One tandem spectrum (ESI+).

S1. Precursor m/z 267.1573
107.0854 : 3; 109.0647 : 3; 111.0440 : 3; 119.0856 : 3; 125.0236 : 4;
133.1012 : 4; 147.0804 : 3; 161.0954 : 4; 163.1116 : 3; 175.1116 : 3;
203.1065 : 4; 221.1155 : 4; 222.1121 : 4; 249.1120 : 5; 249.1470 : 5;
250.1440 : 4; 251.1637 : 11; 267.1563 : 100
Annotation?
Mass differences fit H2O to 249.1470, C2H6O to 221.1155. Low-mass fragments fit 133.1012 C10H13+, 119.0856 C9H11+, 107.0854 C8H11+. No formula scored well. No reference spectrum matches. Eluted at 4.8 min.

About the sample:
Source given for the study: environmental samples
Mass spectrometer: Q Exactive
Preparation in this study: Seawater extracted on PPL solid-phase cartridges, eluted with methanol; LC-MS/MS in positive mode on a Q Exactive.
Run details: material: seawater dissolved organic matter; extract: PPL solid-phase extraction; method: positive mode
Title: Marine DOM Hawaii K-Bay Survey
